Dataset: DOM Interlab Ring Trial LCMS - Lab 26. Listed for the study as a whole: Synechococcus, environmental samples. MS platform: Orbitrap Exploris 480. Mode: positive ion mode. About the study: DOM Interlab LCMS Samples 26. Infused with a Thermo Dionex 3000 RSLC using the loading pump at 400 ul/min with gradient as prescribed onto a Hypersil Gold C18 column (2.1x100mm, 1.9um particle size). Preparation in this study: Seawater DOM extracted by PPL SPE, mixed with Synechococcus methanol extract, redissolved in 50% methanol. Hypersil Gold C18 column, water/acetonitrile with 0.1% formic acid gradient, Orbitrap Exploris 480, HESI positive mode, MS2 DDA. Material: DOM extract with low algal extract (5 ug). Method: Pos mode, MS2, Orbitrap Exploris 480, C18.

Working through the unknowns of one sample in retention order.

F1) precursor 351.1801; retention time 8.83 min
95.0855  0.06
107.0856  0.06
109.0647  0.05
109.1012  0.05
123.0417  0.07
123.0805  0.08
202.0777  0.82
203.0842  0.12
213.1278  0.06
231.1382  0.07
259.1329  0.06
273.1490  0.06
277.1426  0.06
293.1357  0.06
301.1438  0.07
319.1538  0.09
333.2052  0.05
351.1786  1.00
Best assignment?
Tentative composition C19H27O6+. Another ion of the same compound would help confirm this.
Fragment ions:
- 351.1786 C19H27O6+ (precursor)
- 319.1538 C18H23O5+ loss of CH4O
- 301.1438 C18H21O4+ loss of CH6O2
- 277.1426 C16H21O4+ loss of C3H6O2
- 273.1490 C17H21O3+ loss of C2H6O3
- 259.1329 C16H19O3+ loss of C3H8O3
- 231.1382 C15H19O2+ loss of C4H8O4
- 213.1278 C15H17O+ loss of C4H10O5
- 109.1012 C8H13+
- 109.0647 C7H9O+
- 107.0856 C8H11+
- 95.0855 C7H11+

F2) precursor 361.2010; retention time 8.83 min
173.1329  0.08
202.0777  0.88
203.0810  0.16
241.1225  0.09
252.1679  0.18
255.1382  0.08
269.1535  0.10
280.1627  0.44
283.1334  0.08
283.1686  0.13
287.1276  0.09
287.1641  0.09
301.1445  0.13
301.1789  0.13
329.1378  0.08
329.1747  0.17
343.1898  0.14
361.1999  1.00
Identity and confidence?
Tentative composition C21H29O5+.

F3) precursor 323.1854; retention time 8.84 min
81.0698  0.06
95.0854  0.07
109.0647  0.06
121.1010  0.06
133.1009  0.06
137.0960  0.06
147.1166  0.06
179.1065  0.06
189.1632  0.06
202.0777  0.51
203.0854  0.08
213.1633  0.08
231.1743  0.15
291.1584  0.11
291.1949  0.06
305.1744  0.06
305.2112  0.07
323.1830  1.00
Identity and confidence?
Tentative formulas, best first: C18H27O5+ (score 0.85, explains 78%). Top candidate: [M+H]+ of C18H26O5. Assuming C18H27O5+: fragments: 305.1744 C18H25O4+, 291.1584 C17H23O4+, 231.1743 C16H23O+, 213.1633 C16H21+, 189.1632 C14H21+, 179.1065 C11H15O2+, 147.1166 C11H15+, 137.0960 C9H13O+, 133.1009 C10H13+, 121.1010 C9H13+, 109.0647 C7H9O+, 95.0854 C7H11+, 81.0698 C6H9+. Precursor loses H2O to 305.1744, CH4O to 291.1584.

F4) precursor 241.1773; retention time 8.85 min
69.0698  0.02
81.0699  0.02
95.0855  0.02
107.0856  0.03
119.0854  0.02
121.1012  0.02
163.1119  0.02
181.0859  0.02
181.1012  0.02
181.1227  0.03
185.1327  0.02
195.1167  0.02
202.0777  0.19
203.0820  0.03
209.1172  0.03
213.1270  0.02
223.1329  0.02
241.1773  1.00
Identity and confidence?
Unknown.

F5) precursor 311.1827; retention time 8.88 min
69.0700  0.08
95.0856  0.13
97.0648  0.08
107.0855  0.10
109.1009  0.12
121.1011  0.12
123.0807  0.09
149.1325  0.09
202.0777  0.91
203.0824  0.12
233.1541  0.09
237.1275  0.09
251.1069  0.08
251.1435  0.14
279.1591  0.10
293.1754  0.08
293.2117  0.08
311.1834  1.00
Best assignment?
Fragments with one fitting formula: 149.1325 C11H17+, 121.1011 C9H13+, 109.1009 C8H13+, 107.0855 C8H11+, 97.0648 C6H9O+, 95.0856 C7H11+, 69.0700 C5H9+.

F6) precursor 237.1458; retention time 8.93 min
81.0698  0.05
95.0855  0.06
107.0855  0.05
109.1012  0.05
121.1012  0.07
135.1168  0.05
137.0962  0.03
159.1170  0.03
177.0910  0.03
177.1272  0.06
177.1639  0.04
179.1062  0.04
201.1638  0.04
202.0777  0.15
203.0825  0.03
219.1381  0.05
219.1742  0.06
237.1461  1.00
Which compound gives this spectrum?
Likely formula C12H22O3 ([M+Na]+, ion C12H22NaO3+). Another ion of the same compound would help confirm this.
Fragment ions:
- 237.1461 C12H22NaO3+ (precursor)
- 177.1272 C12H17O+ loss of H5NaO2
- 159.1170 C12H15+ loss of H7NaO3
- 137.0962 C9H13O+ loss of C3H9NaO2
- 135.1168 C10H15+ loss of C2H7NaO3
- 121.1012 C9H13+ loss of C3H9NaO3
- 109.1012 C8H13+ loss of C4H9NaO3
- 107.0855 C8H11+ loss of C4H11NaO3
- 95.0855 C7H11+ loss of C5H11NaO3
- 81.0698 C6H9+ loss of C6H13NaO3

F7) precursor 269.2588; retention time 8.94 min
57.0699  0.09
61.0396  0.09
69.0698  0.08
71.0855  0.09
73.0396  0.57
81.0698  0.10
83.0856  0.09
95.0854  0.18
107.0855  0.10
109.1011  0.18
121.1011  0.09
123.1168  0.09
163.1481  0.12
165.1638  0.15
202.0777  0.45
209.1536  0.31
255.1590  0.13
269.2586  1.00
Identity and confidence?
Tentative composition C16H33N2O+.
Fragment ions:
- 269.2586 C16H33N2O+ (precursor)
- 165.1638 C12H21+ loss of C4H12N2O
- 123.1168 C9H15+ loss of C7H18N2O
- 121.1011 C9H13+ loss of C7H20N2O
- 109.1011 C8H13+ loss of C8H20N2O
- 107.0855 C8H11+ loss of C8H22N2O
- 95.0854 C7H11+ loss of C9H22N2O
- 83.0856 C6H11+ loss of C10H22N2O
- 81.0698 C6H9+ loss of C10H24N2O
- 73.0396 C2H5N2O+ loss of C14H28
- 71.0855 C5H11+ loss of C11H22N2O
- 69.0698 C5H9+
- 57.0699 C4H9+

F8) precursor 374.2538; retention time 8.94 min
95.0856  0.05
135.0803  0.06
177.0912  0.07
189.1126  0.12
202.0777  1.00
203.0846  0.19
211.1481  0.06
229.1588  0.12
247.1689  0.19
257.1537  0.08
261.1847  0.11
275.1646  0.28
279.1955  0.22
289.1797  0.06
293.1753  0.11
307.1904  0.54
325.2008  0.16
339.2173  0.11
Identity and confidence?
Precursor loses H2O + NH3 to 339.2173. Fragments with one fitting formula: 135.0803 C9H11O+, 95.0856 C7H11+.
